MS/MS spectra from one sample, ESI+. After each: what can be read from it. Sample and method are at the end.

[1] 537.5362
282.280 100 C18H36NO+
299.307 46
537.538 35 precursor
281.296 31 C18H37N2+
283.281 22
300.315 6
299.272 4
254.263 3
310.318 3
-> [M+H]+ of C34H68N2O2; a weak lead is N-[2-(hexadecanoylamino)ethyl]hexadecanamide, CCCCCCCCCCCCCCCC(=O)NCCNC(=O)CCCCCCCCCCCCCCC or something close to it. This scan alone may not settle the call. Observed at 447 s.
Ranked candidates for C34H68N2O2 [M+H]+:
  N-[2-(hexadecanoylamino)ethyl]hexadecanamide, CCCCCCCCCCCCCCCC(=O)NCCNC(=O)CCCCCCCCCCCCCCC (63%)
  not listed (37%)

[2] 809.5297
637.517 100
145.060 93
395.292 35
638.518 35
413.302 31
260.053 20
173.022 20
414.305 14
567.306 11 C30H48O8P+
809.529 11 precursor
116.035 11
146.062 11
396.290 10
299.260 10
639.534 8
585.323 7
186.017 6
187.072 6 C5H16O5P+
333.296 6
106.041 5
83.081 5
97.103 5
-> Ion C45H78O10P+, likely [M+H]+ of C45H77O10P; structure open. Observed at 418 s.

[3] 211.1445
211.143 100 precursor
86.095 24 C5H12N+
98.059 14 C5H8NO+
183.150 10 C10H19N2O+ (CO lost)
167.048 6
153.061 4
183.966 2
-> [M+H]+ of C11H18N2O2; a weak lead is Cyclo(proline-leucine), CC(C)CC1NC(=O)C2CCCN2C1=O or something close to it. Observed at 446 s.
Ranked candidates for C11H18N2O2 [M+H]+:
  Cyclo(proline-leucine), CC(C)CC1NC(=O)C2CCCN2C1=O (46%)
  not listed (54%)

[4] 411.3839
109.101 100 C8H13+
127.114 21
128.118 10
177.097 7
356.297 7
85.101 7 C6H13+
138.067 7
326.800 6
215.147 6
285.284 5
369.023 4
267.270 4
287.180 4
317.234 3
-> Ion C26H51O3+, likely [M+H]+ of C26H50O3; structure open. This scan alone may not settle the call. Observed at 461 s.
Ranked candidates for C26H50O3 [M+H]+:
  4-(oxolan-2-yl)butan-2-yl octadecanoate, CCCCCCCCCCCCCCCCCC(=O)OC(C)CCC1CCCO1 (8%)
  octyl (Z,12R)-12-hydroxyoctadec-9-enoate, CCCCCCCCOC(=O)CCCCCCCC=CCC(O)CCCCCC (7%)
  not listed (85%)

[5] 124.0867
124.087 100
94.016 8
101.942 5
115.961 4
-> Tentative composition C6H10N3+. Observed at 423 s.

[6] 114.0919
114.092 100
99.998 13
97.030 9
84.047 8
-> Tentative composition C6H12NO+. Observed at 524 s.

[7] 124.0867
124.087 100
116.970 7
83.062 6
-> Ion formula C6H10N3+; adduct and structure open. This scan alone may not settle the call. Observed at 424 s.

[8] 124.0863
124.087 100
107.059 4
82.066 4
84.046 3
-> Ion formula C6H10N3+; adduct and structure open. This scan alone may not settle the call. Observed at 471 s.

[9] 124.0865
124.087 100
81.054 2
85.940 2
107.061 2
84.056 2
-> Ion C6H10N3+, likely [M+H]+ of C6H9N3; structure open. Observed at 472 s.

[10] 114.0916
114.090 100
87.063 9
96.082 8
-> Ion formula C6H12NO+; adduct and structure open. This scan alone may not settle the call. Observed at 532 s.

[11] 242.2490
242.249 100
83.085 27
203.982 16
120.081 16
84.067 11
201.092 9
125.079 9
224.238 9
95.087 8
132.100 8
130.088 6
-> Tentative composition C15H32NO+. This scan alone may not settle the call. Observed at 398 s.

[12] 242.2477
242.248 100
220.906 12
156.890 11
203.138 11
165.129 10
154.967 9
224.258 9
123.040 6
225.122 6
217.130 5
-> Tentative composition C15H32NO+. This scan alone may not settle the call. Observed at 397 s.

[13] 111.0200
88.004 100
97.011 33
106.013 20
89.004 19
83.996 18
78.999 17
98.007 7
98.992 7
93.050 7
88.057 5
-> Tentative composition C2H8O3P+. This scan alone may not settle the call. Some main peaks are unassigned, so the spectrum may be mixed. Observed at 532 s.

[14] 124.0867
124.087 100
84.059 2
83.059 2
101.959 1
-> Ion formula C6H10N3+; adduct and structure open. Observed at 475 s.

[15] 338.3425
338.342 100 precursor
321.314 38 C22H41O+ (NH3 lost)
97.101 15 C7H13+
83.087 14
128.108 13
111.115 10
135.117 10 C10H15+
121.101 9 C9H13+
198.185 9 C12H24NO+
240.234 9
226.217 9 C14H28NO+
86.062 8
303.301 7
205.193 7
303.320 7
114.089 6
149.130 6
225.219 6 C15H29O+
322.332 6
181.160 5
81.070 5 C6H9+
95.086 5 C7H11+
-> Ion C22H44NO+, likely [M+H]+ of C22H43NO; structure open. This scan alone may not settle the call. Observed at 467 s.

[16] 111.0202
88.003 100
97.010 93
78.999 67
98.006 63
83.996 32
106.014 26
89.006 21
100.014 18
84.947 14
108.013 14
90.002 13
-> Tentative composition C2H8O3P+. This scan alone may not settle the call. Some main peaks are unassigned, so the spectrum may be mixed. Observed at 531 s.

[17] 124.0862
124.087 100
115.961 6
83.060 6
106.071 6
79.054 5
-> Ion formula C6H10N3+; adduct and structure open. Observed at 393 s.

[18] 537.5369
282.280 100 C18H36NO+
299.307 29 C18H39N2O+
537.540 28
281.295 18 C18H37N2+
283.282 17
300.311 9
-> [M+H]+ of C34H68N2O2; a weak lead is N-[2-(hexadecanoylamino)ethyl]hexadecanamide, CCCCCCCCCCCCCCCC(=O)NCCNC(=O)CCCCCCCCCCCCCCC or something close to it. Class: Fatty Acyls. Observed at 447 s.
Ranked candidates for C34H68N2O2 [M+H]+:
  N-[2-(hexadecanoylamino)ethyl]hexadecanamide, CCCCCCCCCCCCCCCC(=O)NCCNC(=O)CCCCCCCCCCCCCCC (67%)
  not listed (33%)

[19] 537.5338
282.280 100 C18H36NO+
299.304 38 C18H39N2O+
537.533 25 precursor
281.298 19
283.284 19
300.305 8
-> [M+H]+ of C34H68N2O2; a weak lead is N-[2-(hexadecanoylamino)ethyl]hexadecanamide, CCCCCCCCCCCCCCCC(=O)NCCNC(=O)CCCCCCCCCCCCCCC or something close to it. This scan alone may not settle the call. Observed at 449 s.
Ranked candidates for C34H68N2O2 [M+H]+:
  N-[2-(hexadecanoylamino)ethyl]hexadecanamide, CCCCCCCCCCCCCCCC(=O)NCCNC(=O)CCCCCCCCCCCCCCC (63%)
  not listed (37%)

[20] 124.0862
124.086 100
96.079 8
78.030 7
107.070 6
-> Ion formula C6H10N3+; adduct and structure open. This scan alone may not settle the call. Observed at 392 s.

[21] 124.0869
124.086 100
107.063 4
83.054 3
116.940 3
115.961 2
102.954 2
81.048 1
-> Ion C6H10N3+, likely [M+H]+ of C6H9N3; structure open. Observed at 468 s.

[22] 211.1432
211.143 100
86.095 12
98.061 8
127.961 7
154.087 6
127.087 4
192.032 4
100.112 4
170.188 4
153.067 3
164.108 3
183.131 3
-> Tentative composition C11H19N2O2+. Observed at 415 s.

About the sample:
Source given for the study: Homo sapiens
Acquired on: maXis
Extract: SPE, 100% methanol elution
Medium: tryptic soy broth
Setting: anaerobic
Strain: Bacteroides fragilis CL07T00C01
Material: culture supernatant
Method: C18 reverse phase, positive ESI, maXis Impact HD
Title: HMP cultures full set
